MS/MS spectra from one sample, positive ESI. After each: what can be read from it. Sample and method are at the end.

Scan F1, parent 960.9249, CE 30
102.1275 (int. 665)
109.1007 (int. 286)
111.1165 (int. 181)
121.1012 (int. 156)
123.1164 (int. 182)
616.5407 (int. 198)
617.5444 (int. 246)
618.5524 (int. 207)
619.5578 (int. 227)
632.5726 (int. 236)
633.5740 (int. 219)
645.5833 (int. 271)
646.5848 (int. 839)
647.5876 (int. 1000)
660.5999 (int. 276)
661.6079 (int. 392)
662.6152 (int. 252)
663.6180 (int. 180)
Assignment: By mass alone: 123.1164 C9H15+, 121.1012 C9H13+, 111.1165 C8H15+, 109.1007 C8H13+, 102.1275 C6H16N+. The spectrum may be mixed. Eluted at 21.5 min.

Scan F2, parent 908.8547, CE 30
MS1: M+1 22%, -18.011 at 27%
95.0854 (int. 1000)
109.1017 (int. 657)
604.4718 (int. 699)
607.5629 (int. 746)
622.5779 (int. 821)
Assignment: Tentative composition C57H112NO6+. What was isolated is the M+2 isotope of that ion. Eluted at 21.5 min.

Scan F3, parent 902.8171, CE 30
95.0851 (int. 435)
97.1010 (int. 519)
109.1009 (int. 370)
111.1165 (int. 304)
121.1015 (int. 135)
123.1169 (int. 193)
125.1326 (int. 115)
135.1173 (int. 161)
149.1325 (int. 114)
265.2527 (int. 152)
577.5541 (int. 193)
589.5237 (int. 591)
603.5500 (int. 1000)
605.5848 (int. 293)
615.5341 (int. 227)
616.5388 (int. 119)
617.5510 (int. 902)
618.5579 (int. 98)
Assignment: The ion is C57H108NO6+. Likely class: Glycerolipids. (p = 1.00) The spectrum may be mixed. Eluted at 21.6 min.
Assigned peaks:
m/z 617.5510 C40H73O4+
m/z 615.5341 C40H71O4+
m/z 605.5848 C40H77O3+
m/z 577.5541 C38H73O3+
m/z 265.2527 C18H33O+
m/z 149.1325 C11H17+
m/z 135.1173 C10H15+
m/z 125.1326 C9H17+
m/z 123.1169 C9H15+
m/z 121.1015 C9H13+
m/z 111.1165 C8H15+
m/z 109.1009 C8H13+
m/z 97.1010 C7H13+
m/z 95.0851 C7H11+

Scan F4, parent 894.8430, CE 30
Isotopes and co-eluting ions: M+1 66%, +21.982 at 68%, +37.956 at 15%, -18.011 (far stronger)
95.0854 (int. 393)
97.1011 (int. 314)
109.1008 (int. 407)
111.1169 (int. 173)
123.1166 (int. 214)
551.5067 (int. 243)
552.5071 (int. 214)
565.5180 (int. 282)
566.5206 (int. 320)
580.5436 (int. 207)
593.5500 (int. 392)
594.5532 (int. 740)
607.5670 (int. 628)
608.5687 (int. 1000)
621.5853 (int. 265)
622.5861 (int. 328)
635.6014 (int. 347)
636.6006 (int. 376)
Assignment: By mass alone: 123.1166 C9H15+, 111.1169 C8H15+, 109.1008 C8H13+, 97.1011 C7H13+, 95.0854 C7H11+. Eluted at 21.6 min.

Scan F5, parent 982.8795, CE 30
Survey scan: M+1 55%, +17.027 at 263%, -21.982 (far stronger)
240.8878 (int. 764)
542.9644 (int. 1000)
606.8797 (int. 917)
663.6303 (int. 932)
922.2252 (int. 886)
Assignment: Tentative composition C63H116NO6+. Some main peaks are unassigned, so the spectrum may be mixed. Eluted at 21.6 min.

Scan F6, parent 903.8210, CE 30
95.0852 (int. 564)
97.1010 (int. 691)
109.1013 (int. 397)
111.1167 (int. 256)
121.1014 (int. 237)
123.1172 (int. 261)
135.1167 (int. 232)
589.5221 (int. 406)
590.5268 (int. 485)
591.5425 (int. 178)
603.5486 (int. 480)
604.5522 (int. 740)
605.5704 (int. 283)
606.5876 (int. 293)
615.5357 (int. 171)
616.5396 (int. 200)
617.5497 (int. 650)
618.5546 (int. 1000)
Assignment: The ion is C57H108NO6+. Likely class: Glycerolipids. What was isolated is the M+1 isotope of that ion. (p = 0.98) The spectrum may be mixed. Eluted at 21.6 min.

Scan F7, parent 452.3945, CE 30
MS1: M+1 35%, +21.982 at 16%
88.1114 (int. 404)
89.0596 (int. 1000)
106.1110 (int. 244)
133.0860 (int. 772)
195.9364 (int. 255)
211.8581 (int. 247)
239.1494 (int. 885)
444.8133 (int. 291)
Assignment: Tentative composition C24H54NO6+. Likely class: Organooxygen compounds. (p = 0.80). Eluted at 21.6 min.
Assigned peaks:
m/z 239.1494 C10H23O6+

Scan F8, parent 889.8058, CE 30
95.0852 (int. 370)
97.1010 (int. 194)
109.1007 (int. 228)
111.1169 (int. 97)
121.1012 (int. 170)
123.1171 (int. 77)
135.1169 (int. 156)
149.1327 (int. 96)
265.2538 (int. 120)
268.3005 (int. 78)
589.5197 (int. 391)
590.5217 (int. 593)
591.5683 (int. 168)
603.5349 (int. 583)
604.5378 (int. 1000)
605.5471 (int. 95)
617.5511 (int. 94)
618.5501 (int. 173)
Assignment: Tentative composition C56H106NO6+. Likely class: Glycerolipids. What was isolated is the M+1 isotope of that ion. (p = 0.89) The spectrum may be mixed. Eluted at 21.6 min.

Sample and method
Organism: Caenorhabditis elegans
Mass spectrometer: Thermo Orbitrap ID-X Tribrid
Material: whole worms (day 1 adults)
Time: day 1 adult
Medium: NGM plates with OP50, 51 mM NaCl
Genotype: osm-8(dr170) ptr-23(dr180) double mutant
Method: positive mode lipidomics, C18
This injection: sample source: C.Elegans tissue
Data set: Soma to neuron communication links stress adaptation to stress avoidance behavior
